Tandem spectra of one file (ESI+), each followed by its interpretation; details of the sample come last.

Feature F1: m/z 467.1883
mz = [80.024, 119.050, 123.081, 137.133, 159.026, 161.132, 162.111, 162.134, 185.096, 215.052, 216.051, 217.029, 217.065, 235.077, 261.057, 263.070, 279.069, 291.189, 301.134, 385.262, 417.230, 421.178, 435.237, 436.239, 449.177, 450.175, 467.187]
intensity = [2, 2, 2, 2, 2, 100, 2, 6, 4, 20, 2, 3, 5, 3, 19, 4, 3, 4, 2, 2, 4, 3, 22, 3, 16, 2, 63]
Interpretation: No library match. No confident formula. Losses from the precursor: H2O to 449.177. Low-mass fragments fit 161.132 C12H17+.

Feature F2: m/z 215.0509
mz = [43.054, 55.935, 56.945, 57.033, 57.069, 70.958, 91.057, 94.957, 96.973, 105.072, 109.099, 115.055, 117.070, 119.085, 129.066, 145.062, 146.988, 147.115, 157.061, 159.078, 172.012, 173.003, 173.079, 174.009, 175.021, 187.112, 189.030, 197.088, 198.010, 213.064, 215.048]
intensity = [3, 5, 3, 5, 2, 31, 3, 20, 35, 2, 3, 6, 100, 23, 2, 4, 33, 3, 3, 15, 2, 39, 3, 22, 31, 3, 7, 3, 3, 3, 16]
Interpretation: Reads as iron adduct ion (FeC12H15+).

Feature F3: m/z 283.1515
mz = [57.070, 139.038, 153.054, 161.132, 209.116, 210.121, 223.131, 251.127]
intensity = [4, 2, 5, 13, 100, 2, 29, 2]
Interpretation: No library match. No confident formula. Losses from the precursor: C2H4O2 to 223.131. Low-mass fragments fit 161.132 C12H17+.

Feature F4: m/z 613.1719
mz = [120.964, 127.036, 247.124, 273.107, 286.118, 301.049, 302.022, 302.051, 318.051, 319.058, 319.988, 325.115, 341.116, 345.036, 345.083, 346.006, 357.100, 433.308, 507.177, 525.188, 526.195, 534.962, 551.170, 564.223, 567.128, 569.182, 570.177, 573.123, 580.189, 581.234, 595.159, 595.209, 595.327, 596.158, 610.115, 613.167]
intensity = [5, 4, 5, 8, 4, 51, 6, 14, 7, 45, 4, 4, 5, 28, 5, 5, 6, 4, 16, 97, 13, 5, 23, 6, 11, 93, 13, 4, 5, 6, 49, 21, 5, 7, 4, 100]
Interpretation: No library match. No confident formula. Losses from the precursor: H2O to 595.159, CO2 to 569.182, C2H6O to 567.128.

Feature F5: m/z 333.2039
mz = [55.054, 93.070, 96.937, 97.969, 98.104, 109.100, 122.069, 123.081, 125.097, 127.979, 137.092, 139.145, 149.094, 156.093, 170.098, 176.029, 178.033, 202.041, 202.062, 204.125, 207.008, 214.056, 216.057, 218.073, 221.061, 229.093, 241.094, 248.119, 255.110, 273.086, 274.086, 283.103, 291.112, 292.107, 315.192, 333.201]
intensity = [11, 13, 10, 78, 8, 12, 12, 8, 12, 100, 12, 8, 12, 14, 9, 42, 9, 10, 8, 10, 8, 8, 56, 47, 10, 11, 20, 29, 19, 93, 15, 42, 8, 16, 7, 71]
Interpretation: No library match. No confident formula. Low-mass fragments fit 55.054 C4H7+.

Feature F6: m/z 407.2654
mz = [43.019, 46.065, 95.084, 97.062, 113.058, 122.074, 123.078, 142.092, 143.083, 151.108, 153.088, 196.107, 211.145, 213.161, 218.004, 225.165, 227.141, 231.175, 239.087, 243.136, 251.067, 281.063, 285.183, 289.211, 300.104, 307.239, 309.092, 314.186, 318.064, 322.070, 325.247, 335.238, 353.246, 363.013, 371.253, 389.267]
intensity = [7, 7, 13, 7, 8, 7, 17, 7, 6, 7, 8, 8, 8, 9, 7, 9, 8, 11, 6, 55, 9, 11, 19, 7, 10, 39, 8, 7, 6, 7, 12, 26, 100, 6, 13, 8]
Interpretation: Best ion formula, uncertain: C21H35N4O4+. The call may need more than this one scan.

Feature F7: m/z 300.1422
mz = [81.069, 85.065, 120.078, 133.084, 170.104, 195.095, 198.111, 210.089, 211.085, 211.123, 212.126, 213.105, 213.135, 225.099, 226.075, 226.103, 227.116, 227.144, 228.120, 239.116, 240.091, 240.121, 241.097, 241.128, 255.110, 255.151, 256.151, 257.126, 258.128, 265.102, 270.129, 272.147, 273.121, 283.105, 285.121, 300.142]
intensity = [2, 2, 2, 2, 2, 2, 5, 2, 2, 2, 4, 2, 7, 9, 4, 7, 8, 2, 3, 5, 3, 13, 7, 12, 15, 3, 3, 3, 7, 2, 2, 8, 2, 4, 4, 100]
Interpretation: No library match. No confident formula. Losses from the precursor: CO to 272.147, C2H4O2 to 240.121. Low-mass fragments fit 85.065 C5H9O+, 81.069 C6H9+.

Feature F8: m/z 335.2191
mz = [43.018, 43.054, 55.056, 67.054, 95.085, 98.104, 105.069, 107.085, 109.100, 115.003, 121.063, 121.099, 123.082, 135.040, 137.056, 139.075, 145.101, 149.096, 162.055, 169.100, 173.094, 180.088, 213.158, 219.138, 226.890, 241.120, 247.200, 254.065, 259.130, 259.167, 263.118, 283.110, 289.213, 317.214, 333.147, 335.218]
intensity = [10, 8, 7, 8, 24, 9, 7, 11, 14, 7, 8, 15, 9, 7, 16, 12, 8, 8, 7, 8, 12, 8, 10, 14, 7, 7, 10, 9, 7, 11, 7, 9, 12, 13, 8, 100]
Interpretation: Best ion formula, uncertain: C18H32NaO4+.

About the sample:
Organism or sample type: Homo sapiens
Mass spectrometer: 6545 Q-TOF LC/MS
Title: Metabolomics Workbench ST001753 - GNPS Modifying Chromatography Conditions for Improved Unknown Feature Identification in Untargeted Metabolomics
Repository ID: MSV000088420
